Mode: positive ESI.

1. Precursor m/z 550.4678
major [above 15% of base peak]: [89.060	133.086	69.071 [C5H9+]	83.086 [C6H11+]	97.102 [C7H13+]]
minor [below 15%]: [55.055 [C4H7+]	57.071 [C4H9+]	95.086 [C7H11+]	111.117 [C8H15+]	71.086 [C5H11+]	177.112	81.070 [C6H9+]	74.097	303.330]
Best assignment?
Tentatively CCCCCCCCC=CCCCCCCCCOCCOCCOCCOCCOCCOCCO or a related isomer (C30H60O7, [M+NH4]+). Class: Organooxygen compounds. Estimated probability 0.63. RT 684 s.
Structure candidates for C30H60O7 [M+NH4]+, most likely first: CCCCCCCCC=CCCCCCCCCOCCOCCOCCOCCOCCOCCO: 0.63 | none of these: 0.37

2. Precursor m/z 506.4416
major [above 15% of base peak]: [89.060	133.086	97.102 [C7H13+]	69.071 [C5H9+]	83.086 [C6H11+]]
minor [below 15%]: [57.071 [C4H9+]	74.097	55.055 [C4H7+]	95.086 [C7H11+]	71.086 [C5H11+]	111.117 [C8H15+]	177.112	239.148	109.101 [C8H13+]]
What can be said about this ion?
Tentatively CCCCCCCCC=CCCCCCCCCOCCOCCOCCOCCOCCO or a related isomer (C28H56O6, [M+NH4]+). Estimated probability 0.60. RT 686 s.
Structure candidates for C28H56O6 [M+NH4]+, most likely first: CCCCCCCCC=CCCCCCCCCOCCOCCOCCOCCOCCO: 0.60 | none of these: 0.40

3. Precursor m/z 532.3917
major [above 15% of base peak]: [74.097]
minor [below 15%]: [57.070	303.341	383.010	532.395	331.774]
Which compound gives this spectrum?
By mass alone: 74.097 C4H12N+, 57.070 C4H9+. Tentative formulas, best first: C32H55NO3P+, score 0.11. RT 688 s.

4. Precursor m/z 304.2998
major [above 15% of base peak]: [304.300 [C21H38N+ precursor]	91.055 [C7H7+]	212.237 [C14H30N+ loss of C7H8]	58.066 [C3H8N+]]
minor [below 15%]: [80.050 [C5H6N+]	216.967	80.948	129.988	82.945	57.071 [C4H9+]	62.982]
Best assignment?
Tentatively Benzododecinium, CCCCCCCCCCCC[N+](C)(C)Cc1ccccc1 or a related isomer (C21H38N, [M]+). Estimated probability 0.69. RT 688 s.
Structure candidates for C21H38N [M]+, most likely first: Benzododecinium, CCCCCCCCCCCC[N+](C)(C)Cc1ccccc1: 0.69 | Cetylpyridinium, CCCCCCCCCCCCCCCC[n+]1ccccc1: 0.06 | none of these: 0.25

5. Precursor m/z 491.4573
major [above 15% of base peak]: [210.185 [C13H24NO+]	217.190	227.212 [C13H27N2O+]]
minor [below 15%]: [217.163	303.330	67.055 [C5H7+]	56.050]
Identity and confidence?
Ion formula C31H59N2O2+; adduct and structure open. This scan alone may not settle the call. Estimated probability 0.93. RT 695 s.

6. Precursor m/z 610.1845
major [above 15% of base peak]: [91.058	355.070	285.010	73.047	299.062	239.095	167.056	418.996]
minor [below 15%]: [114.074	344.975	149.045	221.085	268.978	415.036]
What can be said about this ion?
Likely siloxane background ion. Estimated probability 0.95. RT 696 s.

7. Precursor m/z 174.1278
major [above 15% of base peak]: [174.128 [C12H16N+ precursor]	132.081 [C9H10N+ loss of C3H6]]
minor [below 15%]: [102.092	73.029	118.065 [C8H8N+ loss of C4H8]	159.104 [C11H13N+•]	145.089 [C10H11N+•]	158.096 [C11H12N+ loss of CH4]	84.081 [C5H10N+ loss of C7H6]	144.080 [C10H10N+ loss of C2H6]	57.071 [C4H9+ loss of C8H7N]]
What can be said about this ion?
Likely 2,2,4-Trimethyl-1,2-dihydroquinoline, CC1=CC(C)(C)Nc2ccccc21 (C12H15N, [M+H]+). Estimated probability 0.76. RT 698 s.
Structure candidates for C12H15N [M+H]+, most likely first: 2,2,4-Trimethyl-1,2-dihydroquinoline, CC1=CC(C)(C)Nc2ccccc21: 0.76 | none of these: 0.24

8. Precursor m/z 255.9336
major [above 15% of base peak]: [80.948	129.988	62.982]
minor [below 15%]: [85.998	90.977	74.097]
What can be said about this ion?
Likely inorganic or metal-containing ion. Estimated probability 0.80. RT 700 s.

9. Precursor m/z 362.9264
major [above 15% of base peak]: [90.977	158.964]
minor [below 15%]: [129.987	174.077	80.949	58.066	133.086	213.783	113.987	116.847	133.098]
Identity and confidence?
Likely inorganic or metal-containing ion. Estimated probability 0.65. RT 700 s.

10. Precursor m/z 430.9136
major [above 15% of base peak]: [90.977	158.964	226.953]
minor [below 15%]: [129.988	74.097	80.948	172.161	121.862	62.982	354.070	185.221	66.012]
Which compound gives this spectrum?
Probably not a sample metabolite as such: salt cluster ion, C6H6O12Na7+. Estimated probability 0.84. RT 709 s.

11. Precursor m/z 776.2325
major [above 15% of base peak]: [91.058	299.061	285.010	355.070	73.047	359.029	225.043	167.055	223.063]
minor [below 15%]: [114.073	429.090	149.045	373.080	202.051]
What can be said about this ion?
Likely siloxane background ion. Estimated probability 0.95. RT 717 s.

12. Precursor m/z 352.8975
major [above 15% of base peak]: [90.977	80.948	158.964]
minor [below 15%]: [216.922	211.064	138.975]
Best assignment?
Likely inorganic or metal-containing ion. Estimated probability 0.80. RT 718 s.

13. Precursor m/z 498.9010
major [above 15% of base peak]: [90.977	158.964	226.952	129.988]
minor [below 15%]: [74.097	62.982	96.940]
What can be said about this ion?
Probably not a sample metabolite as such: salt cluster ion, C7H3O10F6Na6+. Estimated probability 0.96. RT 722 s.

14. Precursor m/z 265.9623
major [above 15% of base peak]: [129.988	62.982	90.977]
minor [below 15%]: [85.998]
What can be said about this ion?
Likely inorganic or metal-containing ion. Estimated probability 0.80. RT 724 s.

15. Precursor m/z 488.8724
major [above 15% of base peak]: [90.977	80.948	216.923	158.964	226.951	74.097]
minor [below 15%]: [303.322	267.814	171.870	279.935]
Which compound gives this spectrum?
Likely inorganic or metal-containing ion. Estimated probability 0.80. RT 734 s.

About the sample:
Source given for the study: environmental samples
Instrument: Q Exactive
Run details: setting: CTD cast seawater; material: seawater dissolved organic matter (PPL extract); method: LC-MS/MS positive mode, Q Exactive
Dataset: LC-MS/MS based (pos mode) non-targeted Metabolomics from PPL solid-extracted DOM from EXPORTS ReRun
